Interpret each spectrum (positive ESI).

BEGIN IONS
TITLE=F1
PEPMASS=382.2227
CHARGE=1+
159.117 15 C12H15+
217.123 16 C14H17O2+
245.154 16 C16H21O2+
259.133 20
259.169 18 C17H23O2+
273.149 18 C17H21O3+
273.185 19 C18H25O2+
283.169 24 C19H23O2+
287.129 15 C17H19O4+
301.144 29 C18H21O4+
301.180 53 C19H25O3+
305.139 15 C17H21O5+
305.175 20 C18H25O4+
319.154 58 C18H23O5+
319.191 48 C19H27O4+
329.138 18
329.175 44 C20H25O4+
341.136 15
347.149 74
347.186 86 C20H27O5+
365.159 100
365.197 57 C20H29O6+
END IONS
Ion C20H32NO6+, likely [M+NH4]+ of C20H28O6; structure open. RT = 7.1 min

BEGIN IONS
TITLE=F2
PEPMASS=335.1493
159.117 21 C12H15+
171.117 27 C13H15+
173.096 22 C12H13O+
173.133 27 C13H17+
183.117 20 C14H15+
185.133 26 C14H17+
187.112 22 C13H15O+
201.128 21 C14H17O+
215.108 23
215.144 20 C15H19O+
229.123 33 C15H17O2+
243.138 31 C16H19O2+
257.154 25 C17H21O2+
271.134 36 C17H19O3+
271.170 53
289.144 51 C17H21O4+
289.180 40
299.129 20 C18H19O4+
299.165 46
317.138 57 C18H21O5+
317.175 56
335.149 100 C18H23O6+ precursor
END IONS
Ion C18H23O6+, likely [M+H]+ of C18H22O6; structure open. RT = 6.7 min

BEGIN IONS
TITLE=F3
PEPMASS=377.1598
171.117 13 C13H15+
173.096 12 C12H13O+
183.117 11 C14H15+
243.138 12 C16H19O2+
257.154 13 C17H21O2+
271.136 18
271.165 15
285.149 12 C18H21O3+
285.185 12
295.169 14
299.129 12 C18H19O4+
299.165 12 C19H23O3+
313.144 25 C19H21O4+
313.180 25
317.138 12 C18H21O5+
331.154 27 C19H23O5+
331.191 18
341.138 13 C20H21O5+
341.175 27
359.149 41 C20H23O6+
359.187 38
377.159 100 C20H25O7+ precursor
END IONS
Tentatively Ailanthone, C=C1C(O)C2(O)OCC34C(CC5C(C)=CC(=O)C(O)C5(C)C23)OC(=O)CC14 or a related isomer (C20H24O7, [M+H]+). RT = 6.8 min

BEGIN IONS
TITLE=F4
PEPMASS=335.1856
133.101 42 C10H13+
157.101 40 C12H13+
159.117 40 C12H15+
171.117 45 C13H15+
173.096 38 C12H13O+
173.133 39 C13H17+
185.133 44 C14H17+
187.112 45 C13H15O+
201.128 43 C14H17O+
211.112 37
229.123 62 C15H17O2+
243.138 72 C16H19O2+
257.154 41 C17H21O2+
271.134 83 C17H19O3+
271.170 88 C18H23O2+
289.144 99 C17H21O4+
289.180 63 C18H25O3+
299.128 46
299.165 66 C19H23O3+
317.139 100
317.176 96 C19H25O4+
335.186 91 C19H27O5+ precursor
END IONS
Composition C19H27O5+; not identified further. RT = 6.7 min

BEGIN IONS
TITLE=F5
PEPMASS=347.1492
147.081 10 C10H11O+
157.101 13 C12H13+
159.117 10 C12H15+
171.117 12 C13H15+
195.117 11 C15H15+
197.133 11 C15H17+
241.123 15 C16H17O2+
241.159 13 C17H21O+
255.138 16 C17H19O2+
269.153 13 C18H21O2+
273.149 12 C17H21O3+
283.133 22 C18H19O3+
283.170 28
287.128 11 C17H19O4+
287.165 15
301.144 30 C18H21O4+
301.180 22
311.128 14 C19H19O4+
311.165 17
329.139 32 C19H21O5+
329.175 35
347.148 100 C19H23O6+ precursor
END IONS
Ion C19H23O6+, likely [M+H]+ of C19H22O6; structure open. RT = 6.5 min.
Structure candidates for C19H22O6 [M+H]+, most likely first: Gibberellic acid, C=C1CC23CC1(O)CCC2C12C=CC(O)C(C)(C(=O)O1)C2C3C(=O)O 0.08; Ponalactone A, CC(C)C1OC(=O)C=C2C1=CC1OC(=O)C3(C)C(O)C4OC4C2(C)C13 0.06; something else 0.86

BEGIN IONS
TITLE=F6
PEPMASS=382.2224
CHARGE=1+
217.124 16
231.139 14 C15H19O2+
257.153 15
259.135 21
259.170 17 C17H23O2+
283.170 30 C19H23O2+
287.129 14 C17H19O4+
301.144 35 C18H21O4+
301.180 53 C19H25O3+
305.139 32 C17H21O5+
305.175 21 C18H25O4+
311.162 15
319.154 64 C18H23O5+
319.191 34 C19H27O4+
329.138 18
329.175 54 C20H25O4+
341.137 15
347.149 77
347.186 84 C20H27O5+
365.159 100
365.197 79 C20H29O6+
382.225 14 C20H32NO6+ precursor
END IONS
Ion C20H32NO6+, likely [M+NH4]+ of C20H28O6; structure open. RT = 7.0 min

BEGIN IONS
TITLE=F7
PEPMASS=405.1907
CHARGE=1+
107.086 14 C8H11+
109.065 11 C7H9O+
119.086 15 C9H11+
157.101 13 C12H13+
159.081 11 C11H11O+
171.117 13 C13H15+
197.132 13 C15H17+
203.107 12 C13H15O2+
225.127 13 C16H17O+
281.154 21 C19H21O2+
295.169 14 C20H23O2+
299.165 13 C19H23O3+
309.148 11 C20H21O3+
313.181 16 C20H25O3+
323.165 14 C21H23O3+
327.160 16 C20H23O4+
341.175 26 C21H25O4+
345.169 12
359.186 30 C21H27O5+
369.170 21 C22H25O5+
387.179 39
405.190 100 C22H29O7+ precursor
END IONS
Ion C22H29O7+, likely [M+H]+ of C22H28O7; structure open. RT = 7.0 min

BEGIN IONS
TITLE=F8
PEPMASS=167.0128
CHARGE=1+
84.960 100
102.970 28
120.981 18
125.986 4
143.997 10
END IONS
Likely inorganic or metal-containing ion. RT = 7.0 min

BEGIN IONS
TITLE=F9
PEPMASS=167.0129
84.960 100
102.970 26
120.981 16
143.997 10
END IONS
Likely inorganic or metal-containing ion. RT = 6.8 min

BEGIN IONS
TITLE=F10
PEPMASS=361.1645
145.102 11 C11H13+
157.101 11 C12H13+
159.117 15 C12H15+
173.133 22 C13H17+
209.133 14 C16H17+
227.144 11 C16H19O+
245.153 17 C16H21O2+
255.138 10 C17H19O2+
265.195 17
269.154 14 C18H21O2+
283.205 32
297.149 24 C19H21O3+
297.185 11
297.221 12
301.216 28
315.160 25 C19H23O4+
325.147 12
325.216 38
343.154 26 C20H23O5+
343.191 15
343.228 19
361.163 100 C20H25O6+ precursor
END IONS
Composition C20H25O6+; not identified further. RT = 7.2 min

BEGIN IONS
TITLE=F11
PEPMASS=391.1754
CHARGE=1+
107.086 23 C8H11+
121.101 22 C9H13+
145.102 24 C11H13+
157.101 29 C12H13+
161.097 22 C11H13O+
171.117 27 C13H15+
187.112 23 C13H15O+
215.107 24 C14H15O2+
269.154 34 C18H21O2+
283.169 30 C19H23O2+
287.165 22 C18H23O3+
297.149 27 C19H21O3+
311.165 38 C20H23O3+
315.159 39 C19H23O4+
329.138 22 C19H21O5+
329.175 55 C20H25O4+
333.170 30 C19H25O5+
347.190 29
357.170 56
375.142 30
375.181 100
376.185 32
END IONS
Tentative composition C21H27O7+. RT = 6.7 min

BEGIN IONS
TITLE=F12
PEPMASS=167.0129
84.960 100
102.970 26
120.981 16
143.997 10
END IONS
Likely inorganic or metal-containing ion. RT = 6.7 min

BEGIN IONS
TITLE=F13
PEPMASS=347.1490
157.101 13 C12H13+
159.117 10 C12H15+
171.117 11 C13H15+
183.117 10 C14H15+
197.133 10 C15H17+
199.113 11 C14H15O+
213.128 11 C15H17O+
227.108 11 C15H15O2+
241.123 16 C16H17O2+
241.159 11 C17H21O+
255.138 20 C17H19O2+
269.154 10 C18H21O2+
283.134 19 C18H19O3+
283.170 27
287.165 13
301.144 24 C18H21O4+
301.180 26
311.128 10 C19H19O4+
311.164 20
329.139 29 C19H21O5+
329.176 43
347.148 100 C19H23O6+ precursor
END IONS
Ion C19H23O6+, likely [M+H]+ of C19H22O6; structure open. RT = 6.6 min.
Structure candidates for C19H22O6 [M+H]+, most likely first: Gibberellic acid, C=C1CC23CC1(O)CCC2C12C=CC(O)C(C)(C(=O)O1)C2C3C(=O)O 0.08; Ponalactone A, CC(C)C1OC(=O)C=C2C1=CC1OC(=O)C3(C)C(O)C4OC4C2(C)C13 0.06; something else 0.86

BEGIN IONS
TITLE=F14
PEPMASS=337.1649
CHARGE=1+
119.086 27 C9H11+
145.101 29 C11H13+
157.102 26 C12H13+
159.117 30 C12H15+
171.117 27 C13H15+
175.112 26 C12H15O+
185.133 33 C14H17+
203.107 25 C13H15O2+
213.127 28 C15H17O+
217.123 32 C14H17O2+
227.143 28 C16H19O+
229.159 22 C16H21O+
231.138 43 C15H19O2+
245.154 44 C16H21O2+
255.137 32 C17H19O2+
259.133 40 C16H19O3+
273.148 85
277.143 27 C16H21O4+
291.158 60
301.143 48 C18H21O4+
319.153 100
337.164 91 C18H25O6+ precursor
END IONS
Ion C18H25O6+, likely [M+H]+ of C18H24O6; structure open. RT = 6.7 min

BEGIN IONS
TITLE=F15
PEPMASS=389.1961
83.049 7 C5H7O+
145.101 8 C11H13+
171.080 19 C12H11O+
183.117 7 C14H15+
201.127 7 C14H17O+
203.106 11 C13H15O2+
211.112 7 C15H15O+
229.123 7 C15H17O2+
245.117 8 C15H17O3+
265.159 8 C19H21O+
271.133 11 C17H19O3+
283.170 7 C19H23O2+
307.170 12 C21H23O2+
311.164 14 C20H23O3+
325.180 18 C21H25O3+
329.175 11 C20H25O4+
343.153 7 C20H23O5+
343.191 10 C21H27O4+
353.175 27 C22H25O4+
371.141 9
371.188 26
389.197 100 C22H29O6+ precursor
END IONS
Ion C22H29O6+, likely [M+H]+ of C22H28O6; structure open. RT = 6.8 min

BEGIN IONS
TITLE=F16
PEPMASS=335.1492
145.101 17 C11H13+
157.101 19 C12H13+
159.117 19 C12H15+
171.117 20 C13H15+
173.096 16 C12H13O+
185.133 20 C14H17+
187.112 20 C13H15O+
201.127 20 C14H17O+
211.113 17 C15H15O+
227.143 22 C16H19O+
229.123 27 C15H17O2+
243.138 39 C16H19O2+
253.123 16 C17H17O2+
271.133 53 C17H19O3+
271.170 40
289.144 49 C17H21O4+
289.180 24
299.128 24 C18H19O4+
299.165 27
317.139 63 C18H21O5+
317.175 54
335.149 100 C18H23O6+ precursor
END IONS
Ion C18H23O6+, likely [M+H]+ of C18H22O6; structure open. RT = 6.5 min

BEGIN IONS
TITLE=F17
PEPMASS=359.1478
107.086 4 C8H11+
145.101 4 C11H13+
171.117 4 C13H15+
211.112 3 C15H15O+
211.149 3 C16H19+
225.128 4 C16H17O+
253.122 4 C17H17O2+
267.138 4 C18H19O2+
267.173 4
281.117 3 C18H17O3+
281.154 4 C19H21O2+
295.133 4 C19H19O3+
295.169 5
297.148 3 C19H21O3+
299.128 5 C18H19O4+
299.165 4
313.144 6 C19H21O4+
313.181 9
323.165 4
341.138 9 C20H21O5+
341.176 12
359.147 100 C20H23O6+ precursor
END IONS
Composition C20H23O6+; not identified further. May be an in-source fragment. RT = 7.0 min

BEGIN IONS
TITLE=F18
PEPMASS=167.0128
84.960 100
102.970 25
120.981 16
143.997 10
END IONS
Likely inorganic or metal-containing ion. RT = 6.5 min

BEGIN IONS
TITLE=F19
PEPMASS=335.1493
107.086 20 C8H11+
145.101 20 C11H13+
157.101 21 C12H13+
159.117 20 C12H15+
171.117 28 C13H15+
183.117 20 C14H15+
185.133 22 C14H17+
197.133 22 C15H17+
215.107 20 C14H15O2+
229.123 32 C15H17O2+
243.138 39 C16H19O2+
257.118 20 C16H17O3+
271.133 51 C17H19O3+
271.170 52
275.128 20 C16H19O4+
289.144 62 C17H21O4+
289.180 41
299.129 32 C18H19O4+
299.165 37
317.139 68 C18H21O5+
317.175 54
335.149 100 C18H23O6+ precursor
END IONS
Ion C18H23O6+, likely [M+H]+ of C18H22O6; structure open. RT = 6.6 min

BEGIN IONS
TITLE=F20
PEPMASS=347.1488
119.086 11 C9H11+
157.101 13 C12H13+
159.117 12 C12H15+
171.117 15 C13H15+
173.096 11 C12H13O+
185.133 13 C14H17+
199.112 13 C14H15O+
213.127 11 C15H17O+
241.122 11 C16H17O2+
241.159 11 C17H21O+
255.138 17 C17H19O2+
255.174 14
269.154 13 C18H21O2+
283.133 16 C18H19O3+
283.169 33
287.165 18
301.144 29 C18H21O4+
301.180 31
311.164 19
329.139 27 C19H21O5+
329.175 51
347.147 100 C19H23O6+ precursor
END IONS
Ion C19H23O6+, likely [M+H]+ of C19H22O6; structure open. RT = 7.1 min

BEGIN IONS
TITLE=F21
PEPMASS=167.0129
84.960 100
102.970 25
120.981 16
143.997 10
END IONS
Likely inorganic or metal-containing ion. RT = 6.6 min

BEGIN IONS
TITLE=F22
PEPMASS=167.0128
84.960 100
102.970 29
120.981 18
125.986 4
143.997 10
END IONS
Likely inorganic or metal-containing ion. RT = 6.9 min

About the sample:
Source given for the study: environmental samples
Acquired on: Q Exactive
Sample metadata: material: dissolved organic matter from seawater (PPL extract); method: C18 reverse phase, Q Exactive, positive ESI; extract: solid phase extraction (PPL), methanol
Data set: Lab ETNP 2017 and 2018
Keywords: DOM, marine metabolomes
